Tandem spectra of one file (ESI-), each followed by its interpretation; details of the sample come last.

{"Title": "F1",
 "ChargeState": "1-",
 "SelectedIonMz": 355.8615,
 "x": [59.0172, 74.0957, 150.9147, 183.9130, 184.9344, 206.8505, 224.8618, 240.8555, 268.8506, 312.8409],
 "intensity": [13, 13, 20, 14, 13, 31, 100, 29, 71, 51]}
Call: Reads as inorganic or metal-containing ion. Eluted at 145 s. CE 40.

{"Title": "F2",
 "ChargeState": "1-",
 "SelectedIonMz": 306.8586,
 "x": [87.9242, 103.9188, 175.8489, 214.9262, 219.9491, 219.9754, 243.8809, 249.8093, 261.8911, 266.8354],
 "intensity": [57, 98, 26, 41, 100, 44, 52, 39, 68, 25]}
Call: Reads as inorganic or metal-containing ion. Eluted at 149 s. CE 40.

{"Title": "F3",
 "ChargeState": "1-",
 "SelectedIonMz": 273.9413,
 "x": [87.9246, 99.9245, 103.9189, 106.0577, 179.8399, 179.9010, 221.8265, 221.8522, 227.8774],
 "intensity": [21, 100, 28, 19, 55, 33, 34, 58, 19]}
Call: Reads as inorganic or metal-containing ion. Eluted at 150 s. CE 40.

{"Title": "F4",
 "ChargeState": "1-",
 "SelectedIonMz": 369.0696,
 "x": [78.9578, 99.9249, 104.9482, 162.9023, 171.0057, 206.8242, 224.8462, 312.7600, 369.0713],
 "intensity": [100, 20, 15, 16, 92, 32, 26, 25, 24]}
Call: Reads as inorganic or metal-containing ion. Eluted at 151 s. CE 40.

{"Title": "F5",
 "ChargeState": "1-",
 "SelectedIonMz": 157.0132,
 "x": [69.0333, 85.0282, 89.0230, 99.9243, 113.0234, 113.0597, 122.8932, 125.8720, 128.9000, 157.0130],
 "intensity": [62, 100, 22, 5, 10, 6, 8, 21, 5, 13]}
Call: Mass differences fit CO2 to 113.0234. Formula candidates: C6H5O5- (61% of fragment height). If C6H5O5-: fragment formulas: 113.0234 C5H5O3-, 85.0282 C4H5O2-, 69.0333 C4H5O-. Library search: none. Eluted at 152 s. CE 40.

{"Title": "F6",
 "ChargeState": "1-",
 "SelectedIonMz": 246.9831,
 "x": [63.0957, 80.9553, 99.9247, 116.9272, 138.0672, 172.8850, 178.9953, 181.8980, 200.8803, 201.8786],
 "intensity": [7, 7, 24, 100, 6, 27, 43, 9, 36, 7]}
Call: Reads as inorganic or metal-containing ion. The spectrum may be mixed. Eluted at 154 s. CE 40.

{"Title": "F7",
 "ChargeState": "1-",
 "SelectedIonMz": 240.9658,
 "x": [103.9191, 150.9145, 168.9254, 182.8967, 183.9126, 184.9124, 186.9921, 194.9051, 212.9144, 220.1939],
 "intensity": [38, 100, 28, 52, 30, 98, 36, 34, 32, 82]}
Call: Reads as inorganic or metal-containing ion. The spectrum may be mixed. Eluted at 157 s. CE 40.

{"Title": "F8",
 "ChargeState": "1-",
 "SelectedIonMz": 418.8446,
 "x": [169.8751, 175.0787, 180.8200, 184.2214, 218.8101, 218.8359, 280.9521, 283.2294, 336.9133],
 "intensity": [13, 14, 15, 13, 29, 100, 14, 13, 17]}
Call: Reads as inorganic or metal-containing ion. Eluted at 170 s. CE 40.

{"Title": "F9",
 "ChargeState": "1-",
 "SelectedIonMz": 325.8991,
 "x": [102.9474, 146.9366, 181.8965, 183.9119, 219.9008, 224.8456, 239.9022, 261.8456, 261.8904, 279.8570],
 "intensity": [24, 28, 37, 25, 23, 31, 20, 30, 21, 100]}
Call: Reads as inorganic or metal-containing ion. The spectrum may be mixed. Eluted at 171 s. CE 40.

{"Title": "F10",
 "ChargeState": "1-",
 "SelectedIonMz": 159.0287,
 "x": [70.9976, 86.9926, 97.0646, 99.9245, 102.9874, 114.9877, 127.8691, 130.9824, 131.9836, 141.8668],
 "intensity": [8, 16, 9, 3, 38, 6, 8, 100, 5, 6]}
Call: Ion formula probably C6H7O5-. The call may need more than this one scan. Much of the strong signal is not assigned to this ion. The spectrum may be mixed. Eluted at 174 s. CE 40.

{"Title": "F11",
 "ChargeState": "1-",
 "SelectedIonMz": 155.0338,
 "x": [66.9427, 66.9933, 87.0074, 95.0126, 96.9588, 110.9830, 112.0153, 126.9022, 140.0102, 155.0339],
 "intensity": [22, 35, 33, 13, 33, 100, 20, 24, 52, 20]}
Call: Formula: undetermined. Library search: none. The spectrum may be mixed. Eluted at 175 s. CE 40.

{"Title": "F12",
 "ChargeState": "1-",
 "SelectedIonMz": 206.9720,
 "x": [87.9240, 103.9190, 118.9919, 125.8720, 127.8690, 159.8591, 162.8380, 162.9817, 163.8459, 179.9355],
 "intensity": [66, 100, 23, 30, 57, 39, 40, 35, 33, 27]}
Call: Reads as inorganic or metal-containing ion. Eluted at 197 s. CE 40.

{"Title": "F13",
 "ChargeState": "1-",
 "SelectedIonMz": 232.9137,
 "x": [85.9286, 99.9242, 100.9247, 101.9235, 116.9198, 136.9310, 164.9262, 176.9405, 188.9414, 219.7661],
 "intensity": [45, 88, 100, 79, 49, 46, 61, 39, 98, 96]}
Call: Reads as inorganic or metal-containing ion. The spectrum may be mixed. Eluted at 204 s. CE 40.

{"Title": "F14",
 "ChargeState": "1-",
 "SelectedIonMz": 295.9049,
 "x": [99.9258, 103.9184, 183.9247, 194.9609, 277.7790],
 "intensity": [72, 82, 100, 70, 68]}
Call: Reads as inorganic or metal-containing ion. Eluted at 213 s. CE 40.

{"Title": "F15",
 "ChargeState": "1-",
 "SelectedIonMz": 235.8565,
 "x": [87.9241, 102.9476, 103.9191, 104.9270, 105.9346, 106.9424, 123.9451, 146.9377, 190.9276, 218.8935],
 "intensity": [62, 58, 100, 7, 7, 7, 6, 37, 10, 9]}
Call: Reads as inorganic or metal-containing ion. The spectrum may be mixed. Eluted at 216 s. CE 40.

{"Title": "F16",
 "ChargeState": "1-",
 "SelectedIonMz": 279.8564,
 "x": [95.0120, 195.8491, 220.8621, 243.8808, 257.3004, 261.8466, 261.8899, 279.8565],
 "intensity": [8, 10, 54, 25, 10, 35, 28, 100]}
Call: Reads as inorganic or metal-containing ion. Eluted at 217 s. CE 40.

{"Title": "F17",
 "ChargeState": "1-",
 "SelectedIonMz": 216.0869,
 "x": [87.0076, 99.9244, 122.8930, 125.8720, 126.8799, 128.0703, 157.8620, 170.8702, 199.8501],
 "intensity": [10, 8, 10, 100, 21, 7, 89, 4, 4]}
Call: Ion formula probably C9H14NO5-. The call may need more than this one scan. Much of the strong signal is not assigned to this ion. The spectrum may be mixed. Eluted at 221 s. CE 40.

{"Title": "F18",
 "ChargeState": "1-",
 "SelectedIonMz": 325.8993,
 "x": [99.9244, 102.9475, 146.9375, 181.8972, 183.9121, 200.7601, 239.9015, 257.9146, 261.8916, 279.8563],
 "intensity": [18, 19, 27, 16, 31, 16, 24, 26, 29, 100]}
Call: Reads as inorganic or metal-containing ion. The spectrum may be mixed. Eluted at 224 s. CE 40.

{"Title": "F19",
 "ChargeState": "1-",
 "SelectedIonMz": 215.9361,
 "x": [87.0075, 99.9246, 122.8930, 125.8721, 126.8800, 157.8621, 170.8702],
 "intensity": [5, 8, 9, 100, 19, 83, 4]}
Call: Reads as inorganic or metal-containing ion. The spectrum may be mixed. Eluted at 228 s. CE 40.

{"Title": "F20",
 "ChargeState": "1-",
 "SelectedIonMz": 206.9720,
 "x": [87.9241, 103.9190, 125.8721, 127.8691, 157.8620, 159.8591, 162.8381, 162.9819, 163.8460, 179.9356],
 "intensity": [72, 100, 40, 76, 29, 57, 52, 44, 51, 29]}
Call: Reads as inorganic or metal-containing ion. Eluted at 232 s. CE 40.

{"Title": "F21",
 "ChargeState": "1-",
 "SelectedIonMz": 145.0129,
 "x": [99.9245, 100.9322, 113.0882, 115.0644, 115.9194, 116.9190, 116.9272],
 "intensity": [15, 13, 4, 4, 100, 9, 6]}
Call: Reads as inorganic or metal-containing ion. The spectrum may be mixed. Eluted at 233 s. CE 40.

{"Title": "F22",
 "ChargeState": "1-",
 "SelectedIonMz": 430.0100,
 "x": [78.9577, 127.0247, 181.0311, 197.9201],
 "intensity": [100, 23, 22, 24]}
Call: Reads as inorganic or metal-containing ion. Eluted at 234 s. CE 40.

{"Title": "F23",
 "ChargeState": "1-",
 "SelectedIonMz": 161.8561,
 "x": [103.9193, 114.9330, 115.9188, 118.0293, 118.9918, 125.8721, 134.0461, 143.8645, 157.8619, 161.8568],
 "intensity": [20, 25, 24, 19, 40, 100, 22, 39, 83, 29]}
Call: Reads as inorganic or metal-containing ion. The spectrum may be mixed. Eluted at 238 s. CE 40.

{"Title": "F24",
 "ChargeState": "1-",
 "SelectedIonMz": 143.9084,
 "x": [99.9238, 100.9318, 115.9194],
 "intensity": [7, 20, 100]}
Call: Likely iron adduct ion: FeCN2OS-. The spectrum may be mixed. Eluted at 245 s. CE 40.

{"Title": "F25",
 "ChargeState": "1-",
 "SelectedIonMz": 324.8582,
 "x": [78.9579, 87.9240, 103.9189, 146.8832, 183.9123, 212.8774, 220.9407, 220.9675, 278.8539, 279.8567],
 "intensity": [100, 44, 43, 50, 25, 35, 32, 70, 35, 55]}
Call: Reads as inorganic or metal-containing ion. Eluted at 250 s. CE 40.

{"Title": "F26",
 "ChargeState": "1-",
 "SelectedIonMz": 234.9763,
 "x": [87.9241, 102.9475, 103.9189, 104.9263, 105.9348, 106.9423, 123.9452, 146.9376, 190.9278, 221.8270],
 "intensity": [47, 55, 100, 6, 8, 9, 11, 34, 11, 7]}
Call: Reads as inorganic or metal-containing ion. The spectrum may be mixed. Eluted at 272 s. CE 40.

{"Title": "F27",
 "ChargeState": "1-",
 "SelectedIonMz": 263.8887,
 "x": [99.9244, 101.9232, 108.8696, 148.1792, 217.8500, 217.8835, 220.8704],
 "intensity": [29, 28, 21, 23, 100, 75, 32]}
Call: Reads as inorganic or metal-containing ion. Eluted at 273 s. CE 40.

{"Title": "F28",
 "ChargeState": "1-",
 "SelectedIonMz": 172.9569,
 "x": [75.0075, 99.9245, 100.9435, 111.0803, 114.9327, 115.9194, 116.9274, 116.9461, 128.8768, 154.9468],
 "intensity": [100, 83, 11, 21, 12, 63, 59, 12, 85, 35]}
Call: Reads as inorganic or metal-containing ion. The spectrum may be mixed. Eluted at 274 s. CE 40.

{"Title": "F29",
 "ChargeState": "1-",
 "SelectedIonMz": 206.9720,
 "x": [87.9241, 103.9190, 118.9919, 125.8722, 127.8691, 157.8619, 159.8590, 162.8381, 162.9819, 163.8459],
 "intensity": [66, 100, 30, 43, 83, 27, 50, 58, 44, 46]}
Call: Reads as inorganic or metal-containing ion. Eluted at 282 s. CE 40.

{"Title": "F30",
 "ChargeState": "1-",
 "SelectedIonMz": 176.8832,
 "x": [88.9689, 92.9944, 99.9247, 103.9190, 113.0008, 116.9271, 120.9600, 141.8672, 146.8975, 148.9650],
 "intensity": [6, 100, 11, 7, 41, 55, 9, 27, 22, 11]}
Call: Reads as inorganic or metal-containing ion. The spectrum may be mixed. Eluted at 282 s. CE 40.

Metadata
Organism: Edwardsiella tarda
Instrument: Agilent 6470A
Preparation in this study: Cells grown in M9 with or without Arg for 5 h, quenched in cold methanol, extracted with methanol, dried, redissolved in 80% methanol; Vanquish UHPLC with C18 column, Orbitrap MS, Compound Discoverer.
Time: 5 h
Strain: ATCC 15947
Treatment: control (no arginine)
Material: Bacterial cells
Medium: M9 minimal medium
Dataset: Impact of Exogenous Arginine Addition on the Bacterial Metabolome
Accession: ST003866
